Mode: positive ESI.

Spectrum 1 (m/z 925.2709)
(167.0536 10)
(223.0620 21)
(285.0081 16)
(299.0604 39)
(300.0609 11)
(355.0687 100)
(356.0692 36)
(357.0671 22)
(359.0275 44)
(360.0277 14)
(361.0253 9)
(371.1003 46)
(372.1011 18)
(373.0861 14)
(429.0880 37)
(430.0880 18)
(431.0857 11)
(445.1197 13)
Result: Likely siloxane background ion. Estimated probability 0.95. Retention time: 9.9 min.

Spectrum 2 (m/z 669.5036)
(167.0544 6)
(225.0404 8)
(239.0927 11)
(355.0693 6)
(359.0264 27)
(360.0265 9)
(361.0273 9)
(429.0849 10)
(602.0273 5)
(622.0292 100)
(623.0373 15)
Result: Likely siloxane background ion. This scan alone may not settle the call. Estimated probability 0.93. Retention time: 12.7 min.

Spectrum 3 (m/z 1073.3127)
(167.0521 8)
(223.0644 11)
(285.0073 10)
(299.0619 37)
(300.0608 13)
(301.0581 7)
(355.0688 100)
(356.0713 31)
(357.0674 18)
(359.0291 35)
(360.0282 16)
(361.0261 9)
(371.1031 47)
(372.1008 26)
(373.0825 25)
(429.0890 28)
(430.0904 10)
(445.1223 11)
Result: Likely siloxane background ion. Estimated probability 0.95. Retention time: 8.1 min.

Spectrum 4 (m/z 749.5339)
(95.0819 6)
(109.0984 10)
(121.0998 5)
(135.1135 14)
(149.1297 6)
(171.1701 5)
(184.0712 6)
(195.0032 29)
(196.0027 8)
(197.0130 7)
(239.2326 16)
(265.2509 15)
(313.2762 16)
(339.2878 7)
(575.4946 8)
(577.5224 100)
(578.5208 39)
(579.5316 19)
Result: Tentative composition C40H78O10P+. This scan alone may not settle the call. Retention time: 7.4 min.

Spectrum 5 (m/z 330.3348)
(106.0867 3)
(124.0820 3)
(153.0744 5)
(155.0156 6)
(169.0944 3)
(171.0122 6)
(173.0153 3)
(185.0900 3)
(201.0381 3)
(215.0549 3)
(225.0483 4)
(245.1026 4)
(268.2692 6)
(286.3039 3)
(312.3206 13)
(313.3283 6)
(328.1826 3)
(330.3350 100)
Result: Tentative composition C20H44NO2+. This scan alone may not settle the call. Retention time: 6.1 min.

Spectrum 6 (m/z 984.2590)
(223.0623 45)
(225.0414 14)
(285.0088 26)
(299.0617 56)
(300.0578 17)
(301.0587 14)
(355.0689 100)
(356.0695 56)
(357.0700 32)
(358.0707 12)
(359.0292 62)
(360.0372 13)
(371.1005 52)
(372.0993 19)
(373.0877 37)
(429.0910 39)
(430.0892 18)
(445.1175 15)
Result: Likely siloxane background ion. Estimated probability 0.95. Retention time: 12.0 min.

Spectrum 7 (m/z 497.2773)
(158.1038 6)
(195.0651 6)
(217.0645 6) C16H9O+
(325.1916 6)
(385.1501 7)
(391.1576 5)
(405.0658 6)
(419.1225 5)
(441.2184 28) C24H35NaO4P+ (C4H8 lost)
(442.2177 5)
(497.2795 100) C28H43NaO4P+ precursor
Result: Likely formula C28H43O4P ([M+Na]+, ion C28H43NaO4P+). Class: Organic phosphoric acids and derivatives. This ion alone may not settle the call. Estimated probability 0.84. Retention time: 7.1 min.

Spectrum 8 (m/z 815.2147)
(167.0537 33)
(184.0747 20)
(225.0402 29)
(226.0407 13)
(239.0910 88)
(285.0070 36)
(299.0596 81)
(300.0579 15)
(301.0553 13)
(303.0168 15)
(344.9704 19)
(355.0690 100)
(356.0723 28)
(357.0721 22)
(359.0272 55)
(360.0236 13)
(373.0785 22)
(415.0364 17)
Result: Likely siloxane background ion. Estimated probability 0.95. Retention time: 8.8 min.

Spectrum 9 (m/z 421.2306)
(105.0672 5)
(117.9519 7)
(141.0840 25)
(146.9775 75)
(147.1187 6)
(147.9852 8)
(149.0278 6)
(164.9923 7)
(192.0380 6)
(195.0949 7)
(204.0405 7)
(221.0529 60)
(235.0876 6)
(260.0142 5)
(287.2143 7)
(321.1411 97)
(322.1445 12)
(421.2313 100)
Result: Tentatively Tri(butoxyethyl)phosphate, CCCCOCCOP(=O)(OCCOCCCC)OCCOCCCC (C18H39O7P, [M+Na]+). Retention time: 6.3 min.

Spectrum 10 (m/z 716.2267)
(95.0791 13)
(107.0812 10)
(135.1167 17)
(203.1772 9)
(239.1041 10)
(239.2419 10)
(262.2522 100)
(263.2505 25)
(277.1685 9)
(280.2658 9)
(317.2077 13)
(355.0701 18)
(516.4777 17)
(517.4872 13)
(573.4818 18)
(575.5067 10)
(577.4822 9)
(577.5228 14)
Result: Low-mass fragments fit 135.1167 C10H15+, 107.0812 C3H11N2O2+. Retention time: 8.6 min.

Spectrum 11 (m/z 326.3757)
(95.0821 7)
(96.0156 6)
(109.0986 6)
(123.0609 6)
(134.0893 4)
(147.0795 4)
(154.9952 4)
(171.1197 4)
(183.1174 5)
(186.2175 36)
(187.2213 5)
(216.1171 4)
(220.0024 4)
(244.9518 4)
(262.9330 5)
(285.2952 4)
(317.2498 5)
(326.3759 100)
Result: Ion formula C22H48N+; adduct and structure open. This scan alone may not settle the call. Retention time: 6.9 min.

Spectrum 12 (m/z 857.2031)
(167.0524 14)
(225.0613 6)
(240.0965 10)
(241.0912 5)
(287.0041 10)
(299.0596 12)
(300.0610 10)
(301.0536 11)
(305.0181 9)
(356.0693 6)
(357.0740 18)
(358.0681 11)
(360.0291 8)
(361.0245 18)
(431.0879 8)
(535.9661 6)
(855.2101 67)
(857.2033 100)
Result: Unassigned. Retention time: 9.5 min.

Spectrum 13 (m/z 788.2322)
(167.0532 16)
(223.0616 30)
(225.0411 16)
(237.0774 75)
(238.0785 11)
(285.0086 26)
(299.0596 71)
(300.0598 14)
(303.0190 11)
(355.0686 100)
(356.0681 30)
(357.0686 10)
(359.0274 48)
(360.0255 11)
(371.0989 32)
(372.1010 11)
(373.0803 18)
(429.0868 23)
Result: Likely siloxane background ion. Estimated probability 0.95. Retention time: 9.8 min.

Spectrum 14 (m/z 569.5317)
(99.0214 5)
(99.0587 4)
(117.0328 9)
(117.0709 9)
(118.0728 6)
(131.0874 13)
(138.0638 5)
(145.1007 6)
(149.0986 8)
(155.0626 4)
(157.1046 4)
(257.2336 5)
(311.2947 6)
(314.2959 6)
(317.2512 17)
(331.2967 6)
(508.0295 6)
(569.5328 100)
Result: Low-mass fragments fit 145.1007 C11H13+. Retention time: 7.7 min.

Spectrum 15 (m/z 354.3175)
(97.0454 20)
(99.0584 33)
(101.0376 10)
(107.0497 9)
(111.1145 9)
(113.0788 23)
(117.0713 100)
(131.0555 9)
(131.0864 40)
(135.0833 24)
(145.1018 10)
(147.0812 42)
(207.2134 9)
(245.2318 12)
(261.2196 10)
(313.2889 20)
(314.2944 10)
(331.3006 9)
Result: Low-mass fragments fit 145.1018 C11H13+, 107.0497 C7H7O+. Retention time: 8.3 min.

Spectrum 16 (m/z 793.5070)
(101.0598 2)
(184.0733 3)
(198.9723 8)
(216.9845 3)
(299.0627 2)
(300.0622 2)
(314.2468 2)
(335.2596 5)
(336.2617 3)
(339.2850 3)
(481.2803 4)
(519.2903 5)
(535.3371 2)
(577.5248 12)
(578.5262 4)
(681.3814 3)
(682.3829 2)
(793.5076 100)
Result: Low-mass fragments fit 101.0598 C5H9O2+. Retention time: 8.8 min.

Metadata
Acquired on: maXis
Method: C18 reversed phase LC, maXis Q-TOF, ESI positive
Run type: blank
Data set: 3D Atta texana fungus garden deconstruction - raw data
Tags: Atta texana, Fungus-growing Atta texana
